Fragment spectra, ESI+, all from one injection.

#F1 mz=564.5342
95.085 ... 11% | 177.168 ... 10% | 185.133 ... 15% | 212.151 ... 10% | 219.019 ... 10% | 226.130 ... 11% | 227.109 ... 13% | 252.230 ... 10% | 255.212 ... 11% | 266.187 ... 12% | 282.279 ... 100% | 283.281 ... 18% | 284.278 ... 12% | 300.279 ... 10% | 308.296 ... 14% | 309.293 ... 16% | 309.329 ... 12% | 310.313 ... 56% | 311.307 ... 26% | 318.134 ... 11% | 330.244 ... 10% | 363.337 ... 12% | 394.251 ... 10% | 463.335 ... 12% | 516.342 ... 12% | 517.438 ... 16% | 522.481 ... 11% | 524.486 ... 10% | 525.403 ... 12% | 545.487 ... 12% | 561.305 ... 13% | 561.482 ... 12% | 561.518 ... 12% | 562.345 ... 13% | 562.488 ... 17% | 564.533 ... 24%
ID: Ion formula probably C36H70NO3+. RT = 11.0 min

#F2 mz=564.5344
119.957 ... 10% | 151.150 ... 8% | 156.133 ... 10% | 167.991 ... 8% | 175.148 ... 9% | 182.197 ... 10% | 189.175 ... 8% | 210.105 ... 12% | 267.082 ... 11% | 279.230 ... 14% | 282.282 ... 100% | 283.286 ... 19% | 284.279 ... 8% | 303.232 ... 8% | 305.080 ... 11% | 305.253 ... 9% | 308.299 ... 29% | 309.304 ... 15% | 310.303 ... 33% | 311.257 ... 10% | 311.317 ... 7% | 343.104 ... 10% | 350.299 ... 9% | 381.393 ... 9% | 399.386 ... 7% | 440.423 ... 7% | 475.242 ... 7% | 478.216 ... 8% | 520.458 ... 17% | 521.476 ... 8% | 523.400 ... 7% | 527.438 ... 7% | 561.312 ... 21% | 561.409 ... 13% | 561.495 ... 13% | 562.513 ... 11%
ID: Ion formula probably C36H70NO3+. Some main peaks are unassigned, so the spectrum may be mixed. RT = 11.1 min

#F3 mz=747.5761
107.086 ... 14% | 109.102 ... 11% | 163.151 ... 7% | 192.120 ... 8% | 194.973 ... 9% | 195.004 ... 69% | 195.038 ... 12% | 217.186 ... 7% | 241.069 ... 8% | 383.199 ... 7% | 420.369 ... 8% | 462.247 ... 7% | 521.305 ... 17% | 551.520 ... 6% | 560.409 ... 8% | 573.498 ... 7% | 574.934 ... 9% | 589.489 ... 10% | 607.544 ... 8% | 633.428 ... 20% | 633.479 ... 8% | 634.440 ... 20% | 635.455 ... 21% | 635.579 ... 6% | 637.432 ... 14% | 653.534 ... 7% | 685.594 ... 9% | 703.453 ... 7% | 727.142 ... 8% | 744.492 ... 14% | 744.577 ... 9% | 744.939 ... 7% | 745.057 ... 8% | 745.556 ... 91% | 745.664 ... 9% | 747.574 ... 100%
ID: By mass alone: 109.102 C8H13+, 107.086 C8H11+. RT = 11.2 min

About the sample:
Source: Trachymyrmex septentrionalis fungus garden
Instrument: maXis
Latitude and longitude as deposited: 35.88 N, 78.76 W
Extract: dichloromethane-methanol 2:1
Method: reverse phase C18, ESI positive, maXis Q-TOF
Material: fungus garden
Data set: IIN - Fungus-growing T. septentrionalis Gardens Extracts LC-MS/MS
Tags: Trachymyrmex septentrionalis, Fungus-growing ants
Accession: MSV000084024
